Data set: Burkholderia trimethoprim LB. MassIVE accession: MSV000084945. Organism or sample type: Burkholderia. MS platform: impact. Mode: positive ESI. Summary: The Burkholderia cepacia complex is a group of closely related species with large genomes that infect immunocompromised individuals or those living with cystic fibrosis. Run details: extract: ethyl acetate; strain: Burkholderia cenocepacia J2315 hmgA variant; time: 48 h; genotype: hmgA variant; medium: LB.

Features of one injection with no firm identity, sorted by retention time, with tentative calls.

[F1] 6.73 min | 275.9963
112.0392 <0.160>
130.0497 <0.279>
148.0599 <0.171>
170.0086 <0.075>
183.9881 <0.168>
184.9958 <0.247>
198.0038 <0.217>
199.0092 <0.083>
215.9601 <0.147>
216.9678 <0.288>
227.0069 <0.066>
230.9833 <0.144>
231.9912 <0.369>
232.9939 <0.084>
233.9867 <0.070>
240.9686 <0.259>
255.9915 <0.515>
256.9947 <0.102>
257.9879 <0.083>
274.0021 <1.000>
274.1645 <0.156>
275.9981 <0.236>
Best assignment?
Precursor loses HF to 255.9915.

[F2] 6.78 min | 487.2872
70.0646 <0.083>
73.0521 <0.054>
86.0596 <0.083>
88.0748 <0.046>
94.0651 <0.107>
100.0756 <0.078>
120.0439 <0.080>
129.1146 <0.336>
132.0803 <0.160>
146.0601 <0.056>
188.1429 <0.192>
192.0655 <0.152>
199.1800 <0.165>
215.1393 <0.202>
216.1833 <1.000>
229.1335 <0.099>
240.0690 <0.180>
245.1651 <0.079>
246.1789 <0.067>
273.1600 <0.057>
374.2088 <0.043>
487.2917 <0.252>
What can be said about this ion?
Likely formula C26H38N4O5 ([M+H]+, ion C26H39N4O5+). A better scan would help confirm this. (p = 0.70)

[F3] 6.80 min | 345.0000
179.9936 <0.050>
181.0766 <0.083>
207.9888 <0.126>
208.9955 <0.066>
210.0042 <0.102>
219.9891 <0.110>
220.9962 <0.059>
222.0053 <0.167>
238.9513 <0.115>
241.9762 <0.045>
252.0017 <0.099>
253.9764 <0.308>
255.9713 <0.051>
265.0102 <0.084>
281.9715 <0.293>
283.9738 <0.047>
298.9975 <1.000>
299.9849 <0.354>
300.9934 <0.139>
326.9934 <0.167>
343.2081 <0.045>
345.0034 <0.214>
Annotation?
Precursor loses H2O to 326.9934, CH2O2 to 298.9975.

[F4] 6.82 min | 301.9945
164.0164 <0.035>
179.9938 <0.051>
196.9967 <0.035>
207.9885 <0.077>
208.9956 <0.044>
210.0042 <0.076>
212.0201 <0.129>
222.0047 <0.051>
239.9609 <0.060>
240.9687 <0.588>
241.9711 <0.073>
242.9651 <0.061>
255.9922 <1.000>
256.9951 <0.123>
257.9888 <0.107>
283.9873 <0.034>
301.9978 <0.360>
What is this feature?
Likely metal adduct ion. (p = 0.57)

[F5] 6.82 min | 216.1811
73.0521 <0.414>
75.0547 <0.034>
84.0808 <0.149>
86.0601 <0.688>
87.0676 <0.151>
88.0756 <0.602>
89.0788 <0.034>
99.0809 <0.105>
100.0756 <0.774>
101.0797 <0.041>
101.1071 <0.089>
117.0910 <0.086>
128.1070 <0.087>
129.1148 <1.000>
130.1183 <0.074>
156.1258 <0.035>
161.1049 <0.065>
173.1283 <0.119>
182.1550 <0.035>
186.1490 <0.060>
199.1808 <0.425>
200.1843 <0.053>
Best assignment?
By mass alone: 101.1071 C5H13N2+. Tentative formulas, best first: C9H22N5O+ (69% of fragment height).

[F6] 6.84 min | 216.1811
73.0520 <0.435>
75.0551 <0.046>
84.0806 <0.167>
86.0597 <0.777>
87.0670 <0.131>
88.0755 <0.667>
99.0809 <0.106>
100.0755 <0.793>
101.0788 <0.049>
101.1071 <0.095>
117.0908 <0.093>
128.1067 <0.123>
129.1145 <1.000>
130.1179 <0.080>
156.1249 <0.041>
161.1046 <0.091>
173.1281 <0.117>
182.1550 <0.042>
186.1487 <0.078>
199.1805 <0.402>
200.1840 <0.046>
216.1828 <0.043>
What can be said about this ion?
By mass alone: 101.1071 C5H13N2+. Tentative formulas, best first: C9H22N5O+ (69% of fragment height).

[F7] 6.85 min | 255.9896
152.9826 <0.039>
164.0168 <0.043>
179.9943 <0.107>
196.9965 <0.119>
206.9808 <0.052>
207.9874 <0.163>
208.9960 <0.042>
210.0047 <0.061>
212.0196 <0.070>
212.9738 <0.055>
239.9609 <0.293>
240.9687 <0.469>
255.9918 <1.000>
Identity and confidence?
Likely calcium adduct ion: CaC3H10N3O6S+. (p = 0.71)

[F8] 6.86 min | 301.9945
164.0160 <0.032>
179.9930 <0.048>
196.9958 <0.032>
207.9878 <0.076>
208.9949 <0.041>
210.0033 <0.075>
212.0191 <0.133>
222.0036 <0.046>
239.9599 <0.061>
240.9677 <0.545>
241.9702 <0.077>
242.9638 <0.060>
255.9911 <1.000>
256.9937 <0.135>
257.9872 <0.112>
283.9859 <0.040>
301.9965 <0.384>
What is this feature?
Likely metal adduct ion. (p = 0.57)
